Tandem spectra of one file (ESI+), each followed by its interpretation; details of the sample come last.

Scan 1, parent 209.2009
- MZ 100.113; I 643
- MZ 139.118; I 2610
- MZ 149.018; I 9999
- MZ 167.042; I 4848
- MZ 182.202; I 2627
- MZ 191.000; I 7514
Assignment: Ion formula probably C13H25N2+. The call may need more than this one scan. Much of the strong signal is not assigned to this ion. Retention 1953 s.

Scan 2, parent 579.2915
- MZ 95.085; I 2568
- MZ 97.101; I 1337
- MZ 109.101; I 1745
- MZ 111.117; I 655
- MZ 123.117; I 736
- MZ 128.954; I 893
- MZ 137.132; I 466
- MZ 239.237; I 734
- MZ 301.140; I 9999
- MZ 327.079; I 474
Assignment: Ion formula probably C32H44NaO8+. Retention 2039 s.
Peaks: 301.140 C16H22NaO4+ | 239.237 C16H31O+ | 137.132 C10H17+ | 123.117 C9H15+ | 111.117 C8H15+ | 109.101 C8H13+ | 97.101 C7H13+ | 95.085 C7H11+

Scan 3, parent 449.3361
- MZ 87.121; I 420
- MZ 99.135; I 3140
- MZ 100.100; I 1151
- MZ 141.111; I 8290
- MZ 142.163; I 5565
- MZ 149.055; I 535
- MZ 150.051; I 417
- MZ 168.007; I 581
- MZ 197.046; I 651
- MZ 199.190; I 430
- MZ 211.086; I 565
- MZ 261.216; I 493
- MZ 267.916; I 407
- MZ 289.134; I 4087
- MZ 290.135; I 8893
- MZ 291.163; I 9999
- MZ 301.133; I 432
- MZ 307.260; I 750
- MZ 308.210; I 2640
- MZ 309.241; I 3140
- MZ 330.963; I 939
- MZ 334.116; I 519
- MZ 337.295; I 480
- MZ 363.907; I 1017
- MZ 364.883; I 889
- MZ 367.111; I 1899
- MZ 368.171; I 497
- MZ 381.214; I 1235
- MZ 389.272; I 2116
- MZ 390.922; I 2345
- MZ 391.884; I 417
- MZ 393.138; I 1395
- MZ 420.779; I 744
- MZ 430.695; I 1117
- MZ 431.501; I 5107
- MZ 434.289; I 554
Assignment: Ion formula probably C26H45N2O4+. A better scan would help confirm this. Much of the strong signal is not assigned to this ion. Retention 2038 s.

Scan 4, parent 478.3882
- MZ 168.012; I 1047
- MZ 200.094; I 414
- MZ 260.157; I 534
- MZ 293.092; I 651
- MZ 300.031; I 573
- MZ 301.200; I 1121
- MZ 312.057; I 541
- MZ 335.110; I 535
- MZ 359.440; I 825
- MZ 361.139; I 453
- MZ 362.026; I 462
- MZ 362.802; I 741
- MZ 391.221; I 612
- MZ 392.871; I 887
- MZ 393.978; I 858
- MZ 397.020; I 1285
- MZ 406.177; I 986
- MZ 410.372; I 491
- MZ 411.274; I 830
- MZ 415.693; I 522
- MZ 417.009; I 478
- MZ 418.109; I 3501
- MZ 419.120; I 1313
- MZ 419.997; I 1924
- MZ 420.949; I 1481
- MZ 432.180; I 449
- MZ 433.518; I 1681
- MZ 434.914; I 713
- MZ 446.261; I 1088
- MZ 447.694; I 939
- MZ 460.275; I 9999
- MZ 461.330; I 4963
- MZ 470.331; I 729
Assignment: Ion formula probably C29H52NO4+. Much of the strong signal is not assigned to this ion. Retention 1997 s.

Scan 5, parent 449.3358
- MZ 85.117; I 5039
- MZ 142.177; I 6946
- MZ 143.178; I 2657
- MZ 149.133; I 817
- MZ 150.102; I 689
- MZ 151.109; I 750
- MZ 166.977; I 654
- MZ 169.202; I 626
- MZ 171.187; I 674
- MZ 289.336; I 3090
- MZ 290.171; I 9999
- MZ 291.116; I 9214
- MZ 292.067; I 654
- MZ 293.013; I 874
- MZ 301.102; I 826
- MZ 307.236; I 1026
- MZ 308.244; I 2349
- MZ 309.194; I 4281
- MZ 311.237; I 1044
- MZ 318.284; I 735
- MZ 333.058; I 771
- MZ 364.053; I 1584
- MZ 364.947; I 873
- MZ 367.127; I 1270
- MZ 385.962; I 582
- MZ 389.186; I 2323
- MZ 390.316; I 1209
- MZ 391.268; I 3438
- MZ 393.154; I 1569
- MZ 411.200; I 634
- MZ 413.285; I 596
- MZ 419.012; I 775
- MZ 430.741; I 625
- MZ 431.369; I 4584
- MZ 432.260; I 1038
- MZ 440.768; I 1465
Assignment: Ion formula probably C26H45N2O4+. A better scan would help confirm this. Much of the strong signal is not assigned to this ion. Retention 1941 s.

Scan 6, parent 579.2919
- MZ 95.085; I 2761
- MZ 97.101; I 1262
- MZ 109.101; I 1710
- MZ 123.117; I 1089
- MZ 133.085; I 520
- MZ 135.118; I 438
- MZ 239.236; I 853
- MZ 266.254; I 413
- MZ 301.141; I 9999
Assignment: Ion formula probably C32H44NaO8+. Retention 1962 s.
Peaks: 301.141 C16H22NaO4+ | 135.118 C10H15+ | 123.117 C9H15+ | 109.101 C8H13+ | 97.101 C7H13+ | 95.085 C7H11+

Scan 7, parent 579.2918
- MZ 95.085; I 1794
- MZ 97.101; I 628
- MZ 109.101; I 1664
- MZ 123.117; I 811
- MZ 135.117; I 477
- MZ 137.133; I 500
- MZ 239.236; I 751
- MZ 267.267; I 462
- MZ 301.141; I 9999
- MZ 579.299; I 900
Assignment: Ion formula probably C32H44NaO8+. Retention 1987 s.
Peaks: 579.299 C32H44NaO8+ (precursor) | 301.141 C16H22NaO4+ | 267.267 C18H35O+ | 239.236 C16H31O+ | 137.133 C10H17+ | 135.117 C10H15+ | 123.117 C9H15+ | 109.101 C8H13+ | 97.101 C7H13+ | 95.085 C7H11+

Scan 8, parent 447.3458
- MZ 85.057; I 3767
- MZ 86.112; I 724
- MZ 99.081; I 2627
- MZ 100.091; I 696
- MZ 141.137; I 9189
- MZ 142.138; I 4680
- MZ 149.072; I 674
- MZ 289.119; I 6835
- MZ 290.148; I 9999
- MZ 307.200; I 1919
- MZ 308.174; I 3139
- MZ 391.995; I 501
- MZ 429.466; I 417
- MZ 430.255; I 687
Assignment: Ion formula probably C28H47O4+. A better scan would help confirm this. Much of the strong signal is not assigned to this ion. Retention 2041 s.

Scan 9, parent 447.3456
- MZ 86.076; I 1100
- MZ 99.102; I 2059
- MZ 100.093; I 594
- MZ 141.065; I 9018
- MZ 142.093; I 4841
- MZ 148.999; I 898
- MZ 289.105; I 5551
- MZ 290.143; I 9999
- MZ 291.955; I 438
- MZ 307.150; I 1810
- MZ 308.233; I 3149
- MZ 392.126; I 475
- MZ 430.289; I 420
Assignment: Ion formula probably C28H47O4+. Much of the strong signal is not assigned to this ion. Retention 1947 s.

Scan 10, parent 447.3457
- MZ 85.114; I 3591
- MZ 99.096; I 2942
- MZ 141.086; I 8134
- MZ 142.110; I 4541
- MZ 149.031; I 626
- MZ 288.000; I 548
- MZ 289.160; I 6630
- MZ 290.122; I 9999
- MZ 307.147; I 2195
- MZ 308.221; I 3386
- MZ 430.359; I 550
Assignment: Ion formula probably C28H47O4+. A better scan would help confirm this. Much of the strong signal is not assigned to this ion. Retention 2002 s.

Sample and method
Source: Homo sapiens
Preparation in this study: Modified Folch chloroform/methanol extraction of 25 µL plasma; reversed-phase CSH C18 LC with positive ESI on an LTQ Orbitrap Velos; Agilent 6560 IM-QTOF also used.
Extract: modified Folch chloroform/methanol
Method: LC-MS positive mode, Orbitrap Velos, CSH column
Material: plasma
Dataset: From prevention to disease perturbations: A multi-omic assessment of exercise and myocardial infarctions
